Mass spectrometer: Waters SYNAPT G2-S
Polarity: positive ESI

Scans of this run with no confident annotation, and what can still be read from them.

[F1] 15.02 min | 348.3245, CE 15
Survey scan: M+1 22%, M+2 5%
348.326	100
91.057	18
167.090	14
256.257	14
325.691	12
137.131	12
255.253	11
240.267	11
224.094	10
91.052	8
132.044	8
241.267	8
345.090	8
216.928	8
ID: Tentative composition C23H42NO+. The call may need more than this one scan.

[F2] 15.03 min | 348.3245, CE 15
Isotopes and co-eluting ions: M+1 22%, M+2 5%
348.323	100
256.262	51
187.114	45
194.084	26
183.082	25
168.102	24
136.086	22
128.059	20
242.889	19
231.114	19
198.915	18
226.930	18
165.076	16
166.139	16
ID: Tentative composition C23H42NO+. The call may need more than this one scan. Some main peaks are unassigned, so the spectrum may be mixed.

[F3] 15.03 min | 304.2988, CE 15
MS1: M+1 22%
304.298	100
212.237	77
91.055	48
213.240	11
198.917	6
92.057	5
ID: Benzododecinium, CCCCCCCCCCCC[N+](C)(C)Cc1ccccc1 or a close isomer (C21H38N, [M]+). Likely class: Benzene and substituted derivatives. This scan alone may not settle the call. Confidence 0.91.
Peak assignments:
304.298: precursor
212.237: C14H30N+ (C7H8 lost)
91.055: C7H7+
Ranked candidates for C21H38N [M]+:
0.91 Benzododecinium, CCCCCCCCCCCC[N+](C)(C)Cc1ccccc1
0.09 something else

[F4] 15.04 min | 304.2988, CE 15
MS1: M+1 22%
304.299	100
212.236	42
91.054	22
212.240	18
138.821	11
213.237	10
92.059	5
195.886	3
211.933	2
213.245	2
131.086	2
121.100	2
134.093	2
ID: Benzododecinium, CCCCCCCCCCCC[N+](C)(C)Cc1ccccc1 or a close isomer (C21H38N, [M]+). Likely class: Benzene and substituted derivatives. This scan alone may not settle the call. Confidence 0.91.
Peak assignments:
304.299: precursor
212.236: C14H30N+ (C7H8 lost)
131.086: C10H11+ (C11H27N lost)
121.100: C9H13+ (C12H25N lost)
91.054: C7H7+
Ranked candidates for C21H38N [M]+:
0.91 Benzododecinium, CCCCCCCCCCCC[N+](C)(C)Cc1ccccc1
0.09 something else

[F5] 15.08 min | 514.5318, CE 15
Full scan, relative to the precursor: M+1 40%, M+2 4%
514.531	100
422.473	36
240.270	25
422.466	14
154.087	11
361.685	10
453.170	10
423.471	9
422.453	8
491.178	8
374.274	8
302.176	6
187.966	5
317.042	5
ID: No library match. Ranked ion formulas (unconfirmed): C36H68N+ 0.09. Precursor loses C3H9NO2 to 423.471.

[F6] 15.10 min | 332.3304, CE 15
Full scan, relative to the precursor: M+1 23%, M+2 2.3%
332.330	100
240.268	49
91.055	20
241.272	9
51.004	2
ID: Benzyl-dimethyl-tetradecylammonium, CCCCCCCCCCCCCC[N+](C)(C)Cc1ccccc1 or a close isomer (C23H42N, [M]+). Likely class: Benzene and substituted derivatives. This scan alone may not settle the call. Confidence 0.90.
Peak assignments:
332.330: precursor
240.268: C16H34N+ (C7H8 lost)
91.055: C7H7+
Ranked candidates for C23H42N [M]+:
0.90 Benzyl-dimethyl-tetradecylammonium, CCCCCCCCCCCCCC[N+](C)(C)Cc1ccccc1
0.10 something else

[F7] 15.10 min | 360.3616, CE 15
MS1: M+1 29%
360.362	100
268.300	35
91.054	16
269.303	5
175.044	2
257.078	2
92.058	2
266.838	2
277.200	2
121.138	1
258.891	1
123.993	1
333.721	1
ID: [M]+ of C25H46N; a weak lead is Cetalkonium, CCCCCCCCCCCCCCCC[N+](C)(C)Cc1ccccc1 or something close to it. Likely class: Benzene and substituted derivatives. This scan alone may not settle the call. Confidence 0.58.
Peak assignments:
360.362: precursor
268.300: C18H38N+ (C7H8 lost)
91.054: C7H7+
Ranked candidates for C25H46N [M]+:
0.58 Cetalkonium, CCCCCCCCCCCCCCCC[N+](C)(C)Cc1ccccc1
0.42 something else

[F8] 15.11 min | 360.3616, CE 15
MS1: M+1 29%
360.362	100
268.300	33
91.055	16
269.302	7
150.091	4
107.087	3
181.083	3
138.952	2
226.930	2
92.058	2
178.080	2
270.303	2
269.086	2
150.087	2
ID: [M]+ of C25H46N; a weak lead is Cetalkonium, CCCCCCCCCCCCCCCC[N+](C)(C)Cc1ccccc1 or something close to it. Likely class: Benzene and substituted derivatives. This scan alone may not settle the call. Confidence 0.58.
Peak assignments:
360.362: precursor
268.300: C18H38N+ (C7H8 lost)
107.087: C8H11+
91.055: C7H7+
Ranked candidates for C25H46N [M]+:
0.58 Cetalkonium, CCCCCCCCCCCCCCCC[N+](C)(C)Cc1ccccc1
0.42 something else

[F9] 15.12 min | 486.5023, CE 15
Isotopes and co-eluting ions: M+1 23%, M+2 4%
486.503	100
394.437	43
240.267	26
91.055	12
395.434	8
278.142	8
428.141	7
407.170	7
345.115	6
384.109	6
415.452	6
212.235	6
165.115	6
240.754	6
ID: Tentative composition C34H64N+. The call may need more than this one scan.

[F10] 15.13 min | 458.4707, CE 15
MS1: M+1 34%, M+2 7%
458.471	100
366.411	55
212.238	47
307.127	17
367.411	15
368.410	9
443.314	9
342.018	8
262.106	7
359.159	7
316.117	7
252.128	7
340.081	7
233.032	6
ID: [M]+ of C32H60N; a weak lead is benzyl-didodecyl-methylazanium, CCCCCCCCCCCC[N+](C)(CCCCCCCCCCCC)Cc1ccccc1 or something close to it.

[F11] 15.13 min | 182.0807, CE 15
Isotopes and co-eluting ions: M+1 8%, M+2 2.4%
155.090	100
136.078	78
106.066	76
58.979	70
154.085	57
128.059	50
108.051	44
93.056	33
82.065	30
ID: Tentative composition C9H12NO3+.

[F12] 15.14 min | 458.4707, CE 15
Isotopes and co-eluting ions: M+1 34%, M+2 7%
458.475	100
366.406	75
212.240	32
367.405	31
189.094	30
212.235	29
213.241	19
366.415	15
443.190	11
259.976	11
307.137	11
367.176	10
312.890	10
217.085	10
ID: [M]+ of C32H60N; a weak lead is benzyl-didodecyl-methylazanium, CCCCCCCCCCCC[N+](C)(CCCCCCCCCCCC)Cc1ccccc1 or something close to it.

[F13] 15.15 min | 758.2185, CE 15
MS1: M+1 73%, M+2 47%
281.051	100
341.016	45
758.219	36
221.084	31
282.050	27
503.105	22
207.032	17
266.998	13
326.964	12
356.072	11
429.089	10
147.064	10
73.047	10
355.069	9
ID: Reads as siloxane background ion. Confidence 0.95.

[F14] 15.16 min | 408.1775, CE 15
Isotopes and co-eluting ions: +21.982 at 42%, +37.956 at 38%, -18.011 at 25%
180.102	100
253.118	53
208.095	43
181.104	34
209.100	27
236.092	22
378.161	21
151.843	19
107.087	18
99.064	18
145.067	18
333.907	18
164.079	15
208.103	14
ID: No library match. No confident formula. Low-mass fragments fit 107.087 C8H11+, 99.064 C3H7N4+.

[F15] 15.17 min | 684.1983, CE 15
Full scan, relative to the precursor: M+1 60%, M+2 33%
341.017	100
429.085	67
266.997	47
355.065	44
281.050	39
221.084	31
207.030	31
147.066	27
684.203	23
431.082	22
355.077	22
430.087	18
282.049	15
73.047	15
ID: Reads as siloxane background ion. Confidence 0.95.

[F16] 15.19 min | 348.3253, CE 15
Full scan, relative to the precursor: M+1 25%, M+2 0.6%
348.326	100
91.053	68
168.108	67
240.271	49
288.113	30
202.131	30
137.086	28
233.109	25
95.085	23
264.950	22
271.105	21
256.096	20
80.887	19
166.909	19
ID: Tentative composition C23H42NO+. The call may need more than this one scan. Some main peaks are unassigned, so the spectrum may be mixed.

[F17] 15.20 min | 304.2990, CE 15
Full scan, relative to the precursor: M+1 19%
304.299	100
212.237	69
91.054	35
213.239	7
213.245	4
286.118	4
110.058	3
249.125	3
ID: [M]+ of C21H38N; a weak lead is Benzododecinium, CCCCCCCCCCCC[N+](C)(C)Cc1ccccc1 or something close to it. Likely class: Benzene and substituted derivatives. This scan alone may not settle the call. Confidence 0.58.
Peak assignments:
304.299: precursor
212.237: C14H30N+ (C7H8 lost)
91.054: C7H7+
Ranked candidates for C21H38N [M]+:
0.58 Benzododecinium, CCCCCCCCCCCC[N+](C)(C)Cc1ccccc1
0.42 something else

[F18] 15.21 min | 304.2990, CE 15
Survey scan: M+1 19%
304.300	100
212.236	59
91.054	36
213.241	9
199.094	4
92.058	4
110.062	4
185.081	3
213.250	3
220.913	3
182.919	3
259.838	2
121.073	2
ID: [M]+ of C21H38N; a weak lead is Benzododecinium, CCCCCCCCCCCC[N+](C)(C)Cc1ccccc1 or something close to it. Likely class: Benzene and substituted derivatives. This scan alone may not settle the call. Confidence 0.58.
Peak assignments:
304.300: precursor
212.236: C14H30N+ (C7H8 lost)
91.054: C7H7+
Ranked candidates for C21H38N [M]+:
0.58 Benzododecinium, CCCCCCCCCCCC[N+](C)(C)Cc1ccccc1
0.42 something else

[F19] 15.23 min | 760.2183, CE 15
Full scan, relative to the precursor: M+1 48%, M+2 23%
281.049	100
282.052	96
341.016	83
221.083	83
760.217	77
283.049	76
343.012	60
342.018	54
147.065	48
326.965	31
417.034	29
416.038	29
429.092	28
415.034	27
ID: Reads as siloxane background ion. Confidence 0.95.

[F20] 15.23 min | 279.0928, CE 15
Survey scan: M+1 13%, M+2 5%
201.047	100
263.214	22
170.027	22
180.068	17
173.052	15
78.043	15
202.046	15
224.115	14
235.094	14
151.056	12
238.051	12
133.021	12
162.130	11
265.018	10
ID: [M+H]+ of C18H15OP; best candidate, uncertain: Triphenylphosphine oxide, O=P(c1ccccc1)(c1ccccc1)c1ccccc1. Likely class: Benzene and substituted derivatives. Confidence 0.62.
Peak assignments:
201.047: C12H10OP+ (C6H6 lost)
Ranked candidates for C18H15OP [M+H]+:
0.62 Triphenylphosphine oxide, O=P(c1ccccc1)(c1ccccc1)c1ccccc1
0.04 2-diphenylphosphanylphenol, Oc1ccccc1P(c1ccccc1)c1ccccc1
0.34 something else

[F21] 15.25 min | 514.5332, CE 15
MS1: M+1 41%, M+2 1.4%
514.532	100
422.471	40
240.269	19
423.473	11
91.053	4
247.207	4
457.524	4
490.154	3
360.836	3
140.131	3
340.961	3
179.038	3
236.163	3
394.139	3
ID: Tentative composition C36H68N+. Confidence 0.54.
Peak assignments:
514.532: precursor
422.471: C29H60N+ (C7H8 lost)
240.269: C16H34N+
91.053: C7H7+
Ranked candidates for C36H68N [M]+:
0.38 benzyl-methyl-di(tetradecyl)azanium, CCCCCCCCCCCCCC[N+](C)(CCCCCCCCCCCCCC)Cc1ccccc1
0.62 something else

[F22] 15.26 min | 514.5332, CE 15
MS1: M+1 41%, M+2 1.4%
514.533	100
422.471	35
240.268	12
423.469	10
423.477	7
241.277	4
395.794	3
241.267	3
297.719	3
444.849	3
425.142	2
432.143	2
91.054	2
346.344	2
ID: Tentative composition C36H68N+. Confidence 0.57.
Peak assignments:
514.533: precursor
422.471: C29H60N+ (C7H8 lost)
346.344: C24H44N+ (C12H24 lost)
240.268: C16H34N+
91.054: C7H7+
Ranked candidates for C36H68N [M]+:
0.29 benzyl-methyl-di(tetradecyl)azanium, CCCCCCCCCCCCCC[N+](C)(CCCCCCCCCCCCCC)Cc1ccccc1
0.71 something else

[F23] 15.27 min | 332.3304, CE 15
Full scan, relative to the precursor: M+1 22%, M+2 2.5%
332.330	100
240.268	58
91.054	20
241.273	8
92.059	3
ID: Benzyl-dimethyl-tetradecylammonium, CCCCCCCCCCCCCC[N+](C)(C)Cc1ccccc1 or a close isomer (C23H42N, [M]+). Likely class: Benzene and substituted derivatives. This scan alone may not settle the call. Confidence 0.90.
Peak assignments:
332.330: precursor
240.268: C16H34N+ (C7H8 lost)
91.054: C7H7+
Ranked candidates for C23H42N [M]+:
0.90 Benzyl-dimethyl-tetradecylammonium, CCCCCCCCCCCCCC[N+](C)(C)Cc1ccccc1
0.10 something else

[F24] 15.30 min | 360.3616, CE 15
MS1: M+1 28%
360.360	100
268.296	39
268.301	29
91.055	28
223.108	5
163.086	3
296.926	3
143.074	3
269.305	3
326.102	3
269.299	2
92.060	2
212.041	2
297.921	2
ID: [M]+ of C25H46N; a weak lead is Cetalkonium, CCCCCCCCCCCCCCCC[N+](C)(C)Cc1ccccc1 or something close to it. Likely class: Benzene and substituted derivatives. Confidence 0.62.
Peak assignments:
360.360: precursor
268.301: C18H38N+ (C7H8 lost)
268.296: C18H38N+ (C7H8 lost)
91.055: C7H7+
Ranked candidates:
0.62 Cetalkonium, CCCCCCCCCCCCCCCC[N+](C)(C)Cc1ccccc1 as [M]+
0.04 N-benzyloctadecan-1-amine, CCCCCCCCCCCCCCCCCCNCc1ccccc1 as [M+H]+
0.03 benzyl-ethyl-methyl-pentadecylazanium, CCCCCCCCCCCCCCC[N+](C)(CC)Cc1ccccc1 as [M]+
0.31 something else

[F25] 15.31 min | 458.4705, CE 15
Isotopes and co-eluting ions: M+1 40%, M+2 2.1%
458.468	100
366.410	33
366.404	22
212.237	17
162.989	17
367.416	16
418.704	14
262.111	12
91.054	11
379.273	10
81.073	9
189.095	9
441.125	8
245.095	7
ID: Ion C32H60N+, likely [M]+ of C32H60N; structure open.

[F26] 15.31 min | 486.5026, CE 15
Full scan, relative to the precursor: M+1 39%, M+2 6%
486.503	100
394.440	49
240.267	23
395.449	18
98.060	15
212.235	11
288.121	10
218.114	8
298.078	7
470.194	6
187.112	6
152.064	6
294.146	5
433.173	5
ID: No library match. Ranked ion formulas (unconfirmed): C34H64N+ 0.26.

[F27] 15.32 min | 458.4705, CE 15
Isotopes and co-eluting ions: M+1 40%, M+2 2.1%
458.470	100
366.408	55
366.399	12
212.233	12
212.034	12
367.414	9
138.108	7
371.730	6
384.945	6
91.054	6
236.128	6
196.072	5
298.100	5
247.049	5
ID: [M]+ of C32H60N; a weak lead is benzyl-didodecyl-methylazanium, CCCCCCCCCCCC[N+](C)(CCCCCCCCCCCC)Cc1ccccc1 or something close to it. Likely class: Benzene and substituted derivatives. Confidence 0.51.
Peak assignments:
458.470: precursor
366.408: C25H52N+ (C7H8 lost)
91.054: C7H7+
Ranked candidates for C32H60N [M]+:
0.51 benzyl-didodecyl-methylazanium, CCCCCCCCCCCC[N+](C)(CCCCCCCCCCCC)Cc1ccccc1
0.05 benzyl-propyl-di(undecyl)azanium, CCCCCCCCCCC[N+](CCC)(CCCCCCCCCCC)Cc1ccccc1
0.44 something else

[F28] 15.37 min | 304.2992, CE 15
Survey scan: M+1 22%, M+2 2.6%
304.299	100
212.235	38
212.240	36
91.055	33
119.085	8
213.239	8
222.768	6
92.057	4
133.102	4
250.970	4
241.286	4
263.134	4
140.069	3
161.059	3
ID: [M]+ of C21H38N; a weak lead is Benzododecinium, CCCCCCCCCCCC[N+](C)(C)Cc1ccccc1 or something close to it. Likely class: Benzene and substituted derivatives. Confidence 0.62.
Peak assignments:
304.299: precursor
212.235: C14H30N+ (C7H8 lost)
133.102: C10H13+ (C11H25N lost)
119.085: C9H11+ (C12H27N lost)
91.055: C7H7+
Ranked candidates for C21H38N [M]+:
0.62 Benzododecinium, CCCCCCCCCCCC[N+](C)(C)Cc1ccccc1
0.38 something else

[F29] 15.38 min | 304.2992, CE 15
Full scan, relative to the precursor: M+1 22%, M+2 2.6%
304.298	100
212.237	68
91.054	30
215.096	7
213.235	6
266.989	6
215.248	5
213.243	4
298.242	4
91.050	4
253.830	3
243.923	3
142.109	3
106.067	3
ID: [M]+ of C21H38N; a weak lead is Benzododecinium, CCCCCCCCCCCC[N+](C)(C)Cc1ccccc1 or something close to it. Likely class: Benzene and substituted derivatives. This scan alone may not settle the call. Confidence 0.58.
Peak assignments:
304.298: precursor
212.237: C14H30N+ (C7H8 lost)
91.054: C7H7+
Ranked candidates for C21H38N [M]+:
0.58 Benzododecinium, CCCCCCCCCCCC[N+](C)(C)Cc1ccccc1
0.42 something else
